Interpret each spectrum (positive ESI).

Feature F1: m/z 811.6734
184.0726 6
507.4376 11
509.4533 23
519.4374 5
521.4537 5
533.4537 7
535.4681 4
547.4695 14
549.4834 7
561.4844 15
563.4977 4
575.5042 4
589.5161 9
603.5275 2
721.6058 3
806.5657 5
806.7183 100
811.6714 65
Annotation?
Ion formula C50H92NaO6+; adduct and structure open. This ion alone may not settle the call. tR 604 s.

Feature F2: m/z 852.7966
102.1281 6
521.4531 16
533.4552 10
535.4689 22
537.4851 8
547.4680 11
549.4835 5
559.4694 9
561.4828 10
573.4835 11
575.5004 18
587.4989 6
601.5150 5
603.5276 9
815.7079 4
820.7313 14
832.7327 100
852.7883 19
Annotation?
Best ion formula, uncertain: C53H106NO6+. Some main peaks are unassigned, so the spectrum may be mixed. tR 607 s.

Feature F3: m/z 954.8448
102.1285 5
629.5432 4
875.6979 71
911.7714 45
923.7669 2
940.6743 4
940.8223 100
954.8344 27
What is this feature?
Ion formula C61H112NO6+; adduct and structure open. This scan alone may not settle the call. Some main peaks are unassigned, so the spectrum may be mixed. tR 608 s.

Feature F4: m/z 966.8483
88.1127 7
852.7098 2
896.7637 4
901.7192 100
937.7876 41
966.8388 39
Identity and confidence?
Best ion formula, uncertain: C62H112NO6+. Some main peaks are unassigned, so the spectrum may be mixed. tR 610 s.

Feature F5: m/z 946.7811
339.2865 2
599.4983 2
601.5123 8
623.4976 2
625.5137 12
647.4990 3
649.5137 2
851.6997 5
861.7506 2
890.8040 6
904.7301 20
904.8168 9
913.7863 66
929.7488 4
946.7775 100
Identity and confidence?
Ion formula C61H104NO6+; adduct and structure open. tR 613 s.

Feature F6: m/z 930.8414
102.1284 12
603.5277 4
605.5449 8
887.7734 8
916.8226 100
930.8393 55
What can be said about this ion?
Ion formula C59H112NO6+; adduct and structure open. This scan alone may not settle the call. Some main peaks are unassigned, so the spectrum may be mixed. tR 615 s.

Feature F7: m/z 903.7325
575.4974 1 C35H68NaO4+
598.8613 1
599.4988 11
601.5145 13
603.5296 3
621.4805 1 C39H66NaO4+
623.4967 1 C39H68NaO4+
625.5120 2 C39H70NaO4+
881.7532 3
898.7744 2
900.8361 1
903.7335 100 C57H100NaO6+ precursor
Identity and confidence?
Ion C57H100NaO6+, likely [M+Na]+ of C57H100O6; structure open. Likely class: Glycerolipids. (p = 0.84). tR 619 s.

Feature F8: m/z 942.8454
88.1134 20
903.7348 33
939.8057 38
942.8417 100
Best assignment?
Best ion formula, uncertain: C60H112NO6+. tR 620 s.

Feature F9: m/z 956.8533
102.1279 12
903.7334 13
939.8061 21
942.8404 100 C60H112NO6+ (loss of CH2)
956.8556 47 C61H114NO6+ precursor
Annotation?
Best ion formula, uncertain: C61H114NO6+. This scan alone may not settle the call. (p = 0.61). tR 620 s.

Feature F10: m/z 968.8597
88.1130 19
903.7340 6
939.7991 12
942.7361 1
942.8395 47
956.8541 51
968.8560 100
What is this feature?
Best ion formula, uncertain: C62H114NO6+. This scan alone may not settle the call. tR 620 s.

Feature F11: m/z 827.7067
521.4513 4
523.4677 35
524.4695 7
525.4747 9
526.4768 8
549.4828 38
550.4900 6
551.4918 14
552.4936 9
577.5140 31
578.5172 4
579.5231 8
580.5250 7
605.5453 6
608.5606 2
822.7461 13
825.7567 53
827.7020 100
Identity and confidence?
Ion formula C51H96NaO6+; adduct and structure open. This ion alone may not settle the call. tR 624 s.

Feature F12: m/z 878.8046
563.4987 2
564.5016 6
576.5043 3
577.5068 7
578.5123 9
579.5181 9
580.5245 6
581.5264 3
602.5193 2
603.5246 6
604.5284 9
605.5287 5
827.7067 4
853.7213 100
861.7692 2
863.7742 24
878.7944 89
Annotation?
Best ion formula, uncertain: C55H106NO6+. The selected precursor is its M+2 isotope peak. tR 625 s.

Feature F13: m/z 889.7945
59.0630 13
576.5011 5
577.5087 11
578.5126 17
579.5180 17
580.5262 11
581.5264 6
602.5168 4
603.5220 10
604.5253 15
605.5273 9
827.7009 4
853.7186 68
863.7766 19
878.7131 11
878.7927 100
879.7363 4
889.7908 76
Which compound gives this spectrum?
Ion formula C55H105N2O6+; adduct and structure open. This ion alone may not settle the call. Some main peaks are unassigned, so the spectrum may be mixed. tR 625 s.

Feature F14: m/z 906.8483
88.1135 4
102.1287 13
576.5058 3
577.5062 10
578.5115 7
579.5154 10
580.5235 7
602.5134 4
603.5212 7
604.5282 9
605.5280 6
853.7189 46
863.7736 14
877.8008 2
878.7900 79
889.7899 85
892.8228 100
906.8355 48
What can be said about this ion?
Best ion formula, uncertain: C57H112NO6+. Some main peaks are unassigned, so the spectrum may be mixed. tR 625 s.

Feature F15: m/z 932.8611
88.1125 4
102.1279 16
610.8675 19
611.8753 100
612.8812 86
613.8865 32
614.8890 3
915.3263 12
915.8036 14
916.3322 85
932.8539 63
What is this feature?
Ion formula C59H114NO6+; adduct and structure open. This scan alone may not settle the call. Some main peaks are unassigned, so the spectrum may be mixed. tR 628 s.

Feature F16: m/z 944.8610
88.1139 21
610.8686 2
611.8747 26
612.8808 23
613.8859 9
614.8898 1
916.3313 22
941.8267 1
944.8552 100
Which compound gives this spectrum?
Ion formula C60H114NO6+; adduct and structure open. This scan alone may not settle the call. tR 630 s.

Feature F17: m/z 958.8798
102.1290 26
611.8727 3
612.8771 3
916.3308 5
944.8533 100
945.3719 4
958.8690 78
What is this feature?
Ion formula C61H116NO6+; adduct and structure open. This scan alone may not settle the call. tR 630 s.

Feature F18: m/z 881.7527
265.2513 1
575.4984 5
577.5149 45
579.5285 5 C35H72NaO4+
603.5305 30
881.7508 100 C55H102NaO6+ precursor
Which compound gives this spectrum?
Best ion formula, uncertain: C55H102NaO6+. tR 640 s.

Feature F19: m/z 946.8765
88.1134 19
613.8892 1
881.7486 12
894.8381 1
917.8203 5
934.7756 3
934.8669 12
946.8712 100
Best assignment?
Best ion formula, uncertain: C60H116NO6+. This scan alone may not settle the call. tR 641 s.

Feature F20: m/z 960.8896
102.1284 24
881.7471 4
934.7871 2
934.8721 5 C59H116NO6+ (loss of C2H2)
946.8710 100 C60H116NO6+ (loss of CH2)
947.3827 2
960.8862 68 C61H118NO6+ precursor
What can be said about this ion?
Best ion formula, uncertain: C61H118NO6+. (p = 0.80). tR 641 s.

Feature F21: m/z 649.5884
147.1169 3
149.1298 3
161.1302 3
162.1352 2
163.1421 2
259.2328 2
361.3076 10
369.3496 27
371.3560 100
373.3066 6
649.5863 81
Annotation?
Ion formula C45H77O2+; adduct and structure open. This scan alone may not settle the call. tR 645 s.

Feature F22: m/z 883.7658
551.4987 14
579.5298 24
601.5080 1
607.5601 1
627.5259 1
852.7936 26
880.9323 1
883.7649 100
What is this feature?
Ion formula C55H104NaO6+; adduct and structure open. Likely class: Glycerolipids. This ion alone may not settle the call. (p = 0.96). tR 653 s.

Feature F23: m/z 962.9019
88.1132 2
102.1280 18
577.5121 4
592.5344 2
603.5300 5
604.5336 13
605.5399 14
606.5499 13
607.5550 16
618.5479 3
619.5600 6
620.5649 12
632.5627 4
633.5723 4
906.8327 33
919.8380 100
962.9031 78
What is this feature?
Best ion formula, uncertain: C61H120NO6+. tR 654 s.

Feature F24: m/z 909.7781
577.5119 3 C35H70NaO4+
579.5297 3
603.5293 26
605.5453 38
607.5584 4 C37H76NaO4+
627.5245 1
631.5605 4
904.8226 10
909.7817 100 C57H106NaO6+ precursor
Best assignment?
Best ion formula, uncertain: C57H106NaO6+. tR 655 s.

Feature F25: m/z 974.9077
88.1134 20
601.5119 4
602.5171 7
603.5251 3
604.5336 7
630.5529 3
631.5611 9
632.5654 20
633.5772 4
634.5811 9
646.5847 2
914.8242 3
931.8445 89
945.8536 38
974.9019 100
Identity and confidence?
Best ion formula, uncertain: C62H120NO6+. tR 656 s.

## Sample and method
Source: Homo sapiens
Run details: material: plasma
Data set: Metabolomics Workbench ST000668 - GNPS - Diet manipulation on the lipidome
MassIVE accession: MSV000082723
